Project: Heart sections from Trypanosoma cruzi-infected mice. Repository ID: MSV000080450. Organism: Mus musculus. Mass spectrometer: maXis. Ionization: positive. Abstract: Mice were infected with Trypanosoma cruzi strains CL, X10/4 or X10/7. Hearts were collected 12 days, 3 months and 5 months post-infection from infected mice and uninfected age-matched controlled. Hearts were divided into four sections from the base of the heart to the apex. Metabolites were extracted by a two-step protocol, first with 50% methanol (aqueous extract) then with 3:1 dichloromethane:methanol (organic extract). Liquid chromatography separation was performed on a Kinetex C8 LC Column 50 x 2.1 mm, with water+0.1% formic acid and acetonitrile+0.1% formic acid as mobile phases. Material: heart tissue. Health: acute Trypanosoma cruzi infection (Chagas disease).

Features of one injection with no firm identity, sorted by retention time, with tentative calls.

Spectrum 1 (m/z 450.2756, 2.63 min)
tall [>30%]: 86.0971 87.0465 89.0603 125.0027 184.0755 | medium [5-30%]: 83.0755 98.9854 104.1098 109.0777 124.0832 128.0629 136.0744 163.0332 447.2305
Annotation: Small ions: 109.0777 C6H9N2+, 89.0603 C4H9O2+, 86.0971 C5H12N+. No confident formula. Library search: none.

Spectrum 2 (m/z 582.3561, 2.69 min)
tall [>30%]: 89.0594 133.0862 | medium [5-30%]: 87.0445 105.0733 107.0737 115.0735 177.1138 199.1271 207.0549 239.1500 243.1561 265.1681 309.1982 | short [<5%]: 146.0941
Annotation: Small ions: 89.0594 C4H9O2+, 87.0445 C4H7O2+. No confident formula. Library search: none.

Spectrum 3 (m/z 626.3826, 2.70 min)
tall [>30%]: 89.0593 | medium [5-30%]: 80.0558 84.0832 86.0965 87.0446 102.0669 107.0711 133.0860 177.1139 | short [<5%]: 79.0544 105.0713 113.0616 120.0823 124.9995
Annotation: Best ion formula, uncertain: C33H57NO8P+. A better scan would help confirm this.
Assigned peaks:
- m/z 79.0544 C6H7+
- m/z 86.0965 C5H12N+
- m/z 87.0446 C4H7O2+
- m/z 105.0713 C8H9+
- m/z 107.0711 C4H11O3+
- m/z 124.9995 C2H6O4P+

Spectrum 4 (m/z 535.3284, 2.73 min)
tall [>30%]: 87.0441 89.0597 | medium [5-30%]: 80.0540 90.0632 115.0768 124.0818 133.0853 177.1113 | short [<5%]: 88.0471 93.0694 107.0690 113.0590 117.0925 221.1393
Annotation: Small ions: 115.0768 C6H11O2+, 89.0597 C4H9O2+, 87.0441 C4H7O2+. No confident formula. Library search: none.

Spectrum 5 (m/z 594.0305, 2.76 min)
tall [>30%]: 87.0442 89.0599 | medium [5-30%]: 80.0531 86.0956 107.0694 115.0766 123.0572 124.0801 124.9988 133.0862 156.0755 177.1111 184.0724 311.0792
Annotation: Small ions: 107.0694 C4H11O3+, 89.0599 C4H9O2+, 87.0442 C4H7O2+, 86.0956 C5H12N+. No confident formula. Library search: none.

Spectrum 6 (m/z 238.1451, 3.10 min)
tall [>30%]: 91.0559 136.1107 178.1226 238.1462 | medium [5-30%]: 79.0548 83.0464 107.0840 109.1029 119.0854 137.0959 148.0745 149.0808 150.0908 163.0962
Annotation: Best ion formula, uncertain: C13H20NO3+.
Assigned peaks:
- m/z 79.0548 C6H7+ loss of C7H13NO3
- m/z 91.0559 C7H7+ loss of C6H13NO3
- m/z 109.1029 C8H13+ loss of C5H7NO3
- m/z 119.0854 C9H11+ loss of C4H9NO3
- m/z 137.0959 C9H13O+ loss of C4H7NO2
- m/z 148.0745 C9H10NO+ loss of C4H10O2
- m/z 150.0908 C9H12NO+ loss of C4H8O2
- m/z 178.1226 C11H16NO+ loss of C2H4O2
- m/z 238.1462 precursor

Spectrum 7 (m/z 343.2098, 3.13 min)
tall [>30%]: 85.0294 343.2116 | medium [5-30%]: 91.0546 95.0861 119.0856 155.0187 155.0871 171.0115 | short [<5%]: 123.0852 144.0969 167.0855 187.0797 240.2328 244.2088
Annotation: Small ions: 95.0861 C7H11+, 91.0546 C7H7+, 85.0294 C4H5O2+. No confident formula. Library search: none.

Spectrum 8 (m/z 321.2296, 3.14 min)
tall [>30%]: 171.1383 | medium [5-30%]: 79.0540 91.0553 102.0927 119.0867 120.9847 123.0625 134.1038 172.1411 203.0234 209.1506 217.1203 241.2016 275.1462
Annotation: Small ions: 102.0927 C5H12NO+. Formula candidates: C16H33O6+, score 0.10. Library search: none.

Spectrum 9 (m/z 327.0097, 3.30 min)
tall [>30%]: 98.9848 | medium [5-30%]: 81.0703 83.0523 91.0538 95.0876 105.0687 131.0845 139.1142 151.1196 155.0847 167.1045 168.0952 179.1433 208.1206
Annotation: Best ion formula, uncertain: C9H19Cl3O4P+. This spectrum alone may not be enough to confirm it.

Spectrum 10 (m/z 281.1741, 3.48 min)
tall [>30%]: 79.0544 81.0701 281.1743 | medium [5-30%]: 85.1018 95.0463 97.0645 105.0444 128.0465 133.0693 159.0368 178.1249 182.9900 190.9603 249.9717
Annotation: Composition C14H26NaO4+; not identified further. This ion alone may not settle the call.
